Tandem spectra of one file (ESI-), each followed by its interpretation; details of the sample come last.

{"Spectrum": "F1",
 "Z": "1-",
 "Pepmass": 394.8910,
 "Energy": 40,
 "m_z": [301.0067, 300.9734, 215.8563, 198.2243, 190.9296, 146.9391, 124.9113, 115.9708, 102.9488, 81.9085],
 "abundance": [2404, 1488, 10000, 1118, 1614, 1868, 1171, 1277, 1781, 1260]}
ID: Reads as inorganic or metal-containing ion. Confidence 0.65. Retention time: 3.1 min.

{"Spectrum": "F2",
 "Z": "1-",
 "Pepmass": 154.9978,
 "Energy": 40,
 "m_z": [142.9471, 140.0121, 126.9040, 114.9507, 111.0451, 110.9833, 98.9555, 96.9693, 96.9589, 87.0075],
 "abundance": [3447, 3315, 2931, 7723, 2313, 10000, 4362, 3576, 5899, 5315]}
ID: Not annotated. The spectrum may be mixed. Retention time: 3.2 min.

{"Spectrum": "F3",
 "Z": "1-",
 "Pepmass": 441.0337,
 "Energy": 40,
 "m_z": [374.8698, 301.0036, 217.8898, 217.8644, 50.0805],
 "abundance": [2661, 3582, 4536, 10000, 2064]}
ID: Reads as inorganic or metal-containing ion. Confidence 0.65. Retention time: 3.3 min.

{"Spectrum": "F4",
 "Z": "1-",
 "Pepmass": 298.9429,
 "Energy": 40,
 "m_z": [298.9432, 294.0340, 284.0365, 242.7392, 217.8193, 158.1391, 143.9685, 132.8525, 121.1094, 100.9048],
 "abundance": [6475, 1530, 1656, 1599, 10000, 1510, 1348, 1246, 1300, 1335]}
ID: Reads as inorganic or metal-containing ion. Confidence 0.65. The spectrum may be mixed. Retention time: 3.4 min.

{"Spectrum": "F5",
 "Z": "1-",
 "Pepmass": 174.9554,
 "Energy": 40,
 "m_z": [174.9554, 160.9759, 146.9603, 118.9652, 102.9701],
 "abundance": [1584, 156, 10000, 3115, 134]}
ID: Reads as inorganic or metal-containing ion. Confidence 0.80. Retention time: 3.6 min.

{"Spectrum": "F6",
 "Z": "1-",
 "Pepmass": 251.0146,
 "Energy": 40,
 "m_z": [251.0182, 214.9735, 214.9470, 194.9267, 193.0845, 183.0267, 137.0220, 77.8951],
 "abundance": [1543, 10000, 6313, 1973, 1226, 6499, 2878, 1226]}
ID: Reads as inorganic or metal-containing ion. Confidence 0.65. The spectrum may be mixed. Retention time: 3.7 min.

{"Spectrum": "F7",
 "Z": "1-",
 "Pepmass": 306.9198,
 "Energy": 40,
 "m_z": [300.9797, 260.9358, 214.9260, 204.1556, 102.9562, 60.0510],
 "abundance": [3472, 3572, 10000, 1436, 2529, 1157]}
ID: Reads as inorganic or metal-containing ion. Confidence 0.80. The spectrum may be mixed. Retention time: 3.7 min.

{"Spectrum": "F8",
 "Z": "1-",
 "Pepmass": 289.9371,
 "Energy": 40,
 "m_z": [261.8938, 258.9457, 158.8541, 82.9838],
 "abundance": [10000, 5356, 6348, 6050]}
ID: Reads as inorganic or metal-containing ion. Confidence 0.65. Retention time: 3.9 min.

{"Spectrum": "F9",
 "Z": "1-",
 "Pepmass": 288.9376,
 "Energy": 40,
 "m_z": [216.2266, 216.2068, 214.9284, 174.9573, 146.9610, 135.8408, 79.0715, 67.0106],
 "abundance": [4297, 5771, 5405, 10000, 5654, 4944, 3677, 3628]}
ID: Reads as inorganic or metal-containing ion. This scan alone may not settle the call. Confidence 0.78. Retention time: 4.0 min.

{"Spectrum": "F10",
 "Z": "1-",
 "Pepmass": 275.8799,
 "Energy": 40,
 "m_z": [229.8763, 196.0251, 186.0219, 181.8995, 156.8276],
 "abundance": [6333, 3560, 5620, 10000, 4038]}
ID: Reads as inorganic or metal-containing ion. Confidence 0.65. The spectrum may be mixed. Retention time: 4.1 min.

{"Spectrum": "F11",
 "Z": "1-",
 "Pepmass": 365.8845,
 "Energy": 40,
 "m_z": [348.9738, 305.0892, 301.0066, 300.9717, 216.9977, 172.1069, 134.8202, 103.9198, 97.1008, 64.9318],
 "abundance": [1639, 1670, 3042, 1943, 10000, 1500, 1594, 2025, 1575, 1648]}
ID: Not annotated. Retention time: 4.5 min.

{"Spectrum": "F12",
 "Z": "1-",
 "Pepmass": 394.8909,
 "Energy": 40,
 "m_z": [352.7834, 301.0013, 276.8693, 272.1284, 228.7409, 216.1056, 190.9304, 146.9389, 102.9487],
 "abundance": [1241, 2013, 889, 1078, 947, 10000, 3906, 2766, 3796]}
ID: Reads as inorganic or metal-containing ion. Confidence 0.65. Retention time: 4.5 min.

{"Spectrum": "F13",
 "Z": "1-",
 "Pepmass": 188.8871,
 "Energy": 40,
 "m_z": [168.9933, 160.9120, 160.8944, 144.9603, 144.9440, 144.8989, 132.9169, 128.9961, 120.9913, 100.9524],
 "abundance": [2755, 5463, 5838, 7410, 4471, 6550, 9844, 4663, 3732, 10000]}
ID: Reads as inorganic or metal-containing ion. Confidence 0.80. The spectrum may be mixed. Retention time: 4.6 min.

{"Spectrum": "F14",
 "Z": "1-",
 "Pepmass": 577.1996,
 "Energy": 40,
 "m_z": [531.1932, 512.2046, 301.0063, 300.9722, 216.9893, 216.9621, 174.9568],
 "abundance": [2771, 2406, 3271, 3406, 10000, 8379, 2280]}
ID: Tentative formulas, best first: C23H37N4O9S2-, score 0.19. Retention time: 4.6 min.

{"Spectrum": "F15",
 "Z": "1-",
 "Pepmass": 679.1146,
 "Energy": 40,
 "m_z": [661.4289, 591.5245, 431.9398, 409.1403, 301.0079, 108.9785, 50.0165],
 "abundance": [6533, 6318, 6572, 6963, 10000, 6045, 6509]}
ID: Reads as inorganic or metal-containing ion. This scan alone may not settle the call. Confidence 0.78. Retention time: 4.7 min.

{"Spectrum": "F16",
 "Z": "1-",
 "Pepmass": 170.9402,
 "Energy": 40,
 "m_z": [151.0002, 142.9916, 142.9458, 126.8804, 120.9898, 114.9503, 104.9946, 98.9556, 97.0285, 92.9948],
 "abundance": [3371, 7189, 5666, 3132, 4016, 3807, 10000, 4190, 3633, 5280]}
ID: Not annotated. The spectrum may be mixed. Retention time: 4.7 min.

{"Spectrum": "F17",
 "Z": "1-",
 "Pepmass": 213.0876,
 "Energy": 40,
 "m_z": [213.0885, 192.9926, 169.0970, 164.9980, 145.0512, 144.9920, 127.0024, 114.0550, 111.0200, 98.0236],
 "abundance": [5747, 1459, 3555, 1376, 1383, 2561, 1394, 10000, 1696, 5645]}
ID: Precursor loses CO2 to 169.0970. Tentative formulas, best first: C9H13N2O4-, score 0.41. The spectrum may be mixed. Retention time: 4.9 min.

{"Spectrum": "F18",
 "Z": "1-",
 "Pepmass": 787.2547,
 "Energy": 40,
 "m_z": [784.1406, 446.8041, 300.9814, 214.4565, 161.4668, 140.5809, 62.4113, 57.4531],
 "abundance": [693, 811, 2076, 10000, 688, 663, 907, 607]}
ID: Best ion formula, uncertain: C31H47O23-. This scan alone may not settle the call. Much of the strong signal is not assigned to this ion. Retention time: 4.9 min.

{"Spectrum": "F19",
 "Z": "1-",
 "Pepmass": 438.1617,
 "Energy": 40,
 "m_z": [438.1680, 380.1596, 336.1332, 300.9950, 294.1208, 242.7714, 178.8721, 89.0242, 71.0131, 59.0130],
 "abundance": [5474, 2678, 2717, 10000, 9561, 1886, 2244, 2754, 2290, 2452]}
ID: Unassigned. Retention time: 4.9 min.

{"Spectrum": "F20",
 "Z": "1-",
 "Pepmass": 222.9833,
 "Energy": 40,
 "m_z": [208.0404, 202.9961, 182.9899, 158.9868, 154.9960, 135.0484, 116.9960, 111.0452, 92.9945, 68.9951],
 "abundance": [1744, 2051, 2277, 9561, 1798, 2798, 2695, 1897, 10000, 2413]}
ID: Ion C5HF6O3-, likely [M-H]- of C5H2F6O3; structure open. Confidence 0.78. The spectrum may be mixed. Retention time: 5.0 min.
Assigned peaks: 68.9951 CF3- | 92.9945 C3F3- | 158.9868 C4F5O- loss of CHFO2
Possible structures for C5H2F6O3 [M-H]- (probability): 2-carbonofluoridoyl-3,3,4,4,4-pentafluorobutanoic acid, O=C(O)C(C(=O)F)C(F)(F)C(F)(F)F 9% | 4,4-bis(trifluoromethyl)-1,3-dioxolan-2-one, O=C1OCC(C(F)(F)F)(C(F)(F)F)O1 7% | 4,5,5-trifluoro-4-(trifluoromethyl)-1,3-dioxan-2-one, O=C1OCC(F)(F)C(F)(C(F)(F)F)O1 6% | not listed 78%

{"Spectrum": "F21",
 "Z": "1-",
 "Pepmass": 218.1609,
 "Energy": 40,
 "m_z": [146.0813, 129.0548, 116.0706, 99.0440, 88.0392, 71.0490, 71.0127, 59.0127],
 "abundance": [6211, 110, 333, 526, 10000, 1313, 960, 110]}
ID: Not annotated. The spectrum may be mixed. Retention time: 5.1 min.

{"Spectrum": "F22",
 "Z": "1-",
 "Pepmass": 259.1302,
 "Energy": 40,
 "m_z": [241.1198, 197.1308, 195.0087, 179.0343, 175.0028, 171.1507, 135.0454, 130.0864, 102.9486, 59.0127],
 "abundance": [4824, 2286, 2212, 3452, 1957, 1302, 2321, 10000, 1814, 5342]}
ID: Precursor loses C5H7NO3 to 130.0864. The spectrum may be mixed. Retention time: 5.2 min.

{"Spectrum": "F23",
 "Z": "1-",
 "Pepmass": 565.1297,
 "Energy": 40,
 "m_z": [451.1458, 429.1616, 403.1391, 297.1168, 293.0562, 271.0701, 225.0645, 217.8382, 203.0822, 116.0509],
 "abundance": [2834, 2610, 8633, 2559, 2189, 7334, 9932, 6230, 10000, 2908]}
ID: Tentative formulas, best first: C16H31N4O14P2-, score 0.17. Retention time: 5.2 min.

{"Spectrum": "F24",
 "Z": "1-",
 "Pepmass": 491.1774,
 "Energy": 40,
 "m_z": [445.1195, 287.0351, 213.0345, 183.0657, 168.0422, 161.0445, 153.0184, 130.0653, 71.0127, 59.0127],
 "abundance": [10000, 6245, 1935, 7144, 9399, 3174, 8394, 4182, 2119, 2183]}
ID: Ion C21H31O13-, likely [M-H]- of C21H32O13; structure open. Confidence 0.95. Retention time: 5.2 min.
Assigned peaks: 59.0127 C2H3O2- | 71.0127 C3H3O2- | 153.0184 C7H5O4- | 161.0445 C6H9O5- | 168.0422 C8H8O4-• | 183.0657 C9H11O4-
Possible structures for C21H32O13 [M-H]- (probability): COc1cc(OC2OC(CO)C(O)C(O)C2OC2OC(C)C(O)C(O)C2O)cc(OC)c1OC 10% | not listed 90%

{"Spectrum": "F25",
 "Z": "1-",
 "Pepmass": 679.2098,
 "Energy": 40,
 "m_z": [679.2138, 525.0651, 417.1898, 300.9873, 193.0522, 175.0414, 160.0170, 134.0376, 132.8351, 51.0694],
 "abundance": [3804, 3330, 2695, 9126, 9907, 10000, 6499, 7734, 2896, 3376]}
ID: Best ion formula, uncertain: C28H39O19-. This scan alone may not settle the call. Retention time: 5.2 min.

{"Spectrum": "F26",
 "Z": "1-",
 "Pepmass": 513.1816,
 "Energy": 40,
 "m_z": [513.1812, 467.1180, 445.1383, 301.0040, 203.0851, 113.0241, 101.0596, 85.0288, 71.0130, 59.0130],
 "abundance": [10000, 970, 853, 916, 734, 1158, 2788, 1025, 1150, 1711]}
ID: Unassigned. Retention time: 5.3 min.

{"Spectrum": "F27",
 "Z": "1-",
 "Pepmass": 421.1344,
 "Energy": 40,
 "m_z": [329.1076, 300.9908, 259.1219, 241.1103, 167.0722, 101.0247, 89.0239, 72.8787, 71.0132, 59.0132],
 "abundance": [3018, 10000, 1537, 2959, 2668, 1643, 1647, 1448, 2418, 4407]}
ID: Best ion formula, uncertain: C17H25O12-. Retention time: 5.3 min.

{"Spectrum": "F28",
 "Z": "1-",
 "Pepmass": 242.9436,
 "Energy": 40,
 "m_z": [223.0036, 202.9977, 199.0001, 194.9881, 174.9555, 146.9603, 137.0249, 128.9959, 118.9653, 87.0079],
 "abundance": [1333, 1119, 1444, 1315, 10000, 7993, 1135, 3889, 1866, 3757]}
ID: Not annotated. The spectrum may be mixed. Retention time: 5.3 min.

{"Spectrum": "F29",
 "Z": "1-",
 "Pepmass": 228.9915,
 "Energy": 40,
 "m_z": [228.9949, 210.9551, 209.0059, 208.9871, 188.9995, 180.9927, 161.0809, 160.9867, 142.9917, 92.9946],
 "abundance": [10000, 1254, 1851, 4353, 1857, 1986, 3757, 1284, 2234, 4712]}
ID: No confident match or formula. The spectrum may be mixed. Retention time: 5.3 min.

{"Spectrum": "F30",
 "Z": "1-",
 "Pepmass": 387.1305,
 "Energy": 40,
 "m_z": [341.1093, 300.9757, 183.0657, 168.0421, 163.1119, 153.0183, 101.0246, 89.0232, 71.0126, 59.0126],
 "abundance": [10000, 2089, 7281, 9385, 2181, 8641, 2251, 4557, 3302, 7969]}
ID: Ion formula C17H23O10-; adduct and structure open. Confidence 1.00. The spectrum may be mixed. Retention time: 5.4 min.
Assigned peaks: 59.0126 C2H3O2- | 71.0126 C3H3O2- | 89.0232 C3H5O3- | 101.0246 C4H5O3- | 153.0183 C7H5O4- | 163.1119 C11H15O- | 168.0421 C8H8O4-• | 183.0657 C9H11O4-

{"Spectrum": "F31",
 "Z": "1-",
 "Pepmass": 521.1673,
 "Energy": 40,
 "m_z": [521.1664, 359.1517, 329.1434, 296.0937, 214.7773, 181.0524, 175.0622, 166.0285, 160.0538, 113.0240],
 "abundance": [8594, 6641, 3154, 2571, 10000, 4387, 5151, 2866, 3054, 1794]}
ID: No confident match or formula. Retention time: 5.4 min.

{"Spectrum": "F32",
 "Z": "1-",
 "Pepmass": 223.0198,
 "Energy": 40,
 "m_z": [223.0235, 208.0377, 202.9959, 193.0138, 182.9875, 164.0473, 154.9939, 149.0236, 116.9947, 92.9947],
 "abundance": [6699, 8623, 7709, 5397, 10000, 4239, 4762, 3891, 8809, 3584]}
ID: Not annotated. The spectrum may be mixed. Retention time: 5.5 min.

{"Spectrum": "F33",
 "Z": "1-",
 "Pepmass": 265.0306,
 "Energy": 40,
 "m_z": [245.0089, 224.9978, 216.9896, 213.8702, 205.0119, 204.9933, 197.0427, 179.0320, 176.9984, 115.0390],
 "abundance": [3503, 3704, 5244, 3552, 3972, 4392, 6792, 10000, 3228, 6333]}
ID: No annotation. The spectrum may be mixed. Retention time: 5.5 min.

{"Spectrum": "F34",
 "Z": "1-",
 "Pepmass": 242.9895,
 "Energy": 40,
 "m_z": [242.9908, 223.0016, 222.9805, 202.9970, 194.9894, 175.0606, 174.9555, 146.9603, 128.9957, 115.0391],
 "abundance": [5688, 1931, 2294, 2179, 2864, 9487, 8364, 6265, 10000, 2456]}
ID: Unassigned. The spectrum may be mixed. Retention time: 5.5 min.

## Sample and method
Sample origin: Triticum aestivum
Acquired on: Thermo Q Exactive HF-X Orbitrap
Preparation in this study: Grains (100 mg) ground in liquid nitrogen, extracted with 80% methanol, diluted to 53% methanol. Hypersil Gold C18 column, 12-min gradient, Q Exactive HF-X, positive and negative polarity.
Extract: 80% methanol
Material: grain
Strain: Zhengmai 7698
Method: negative polarity, C18
Run details: sample source: wheat grains
Project: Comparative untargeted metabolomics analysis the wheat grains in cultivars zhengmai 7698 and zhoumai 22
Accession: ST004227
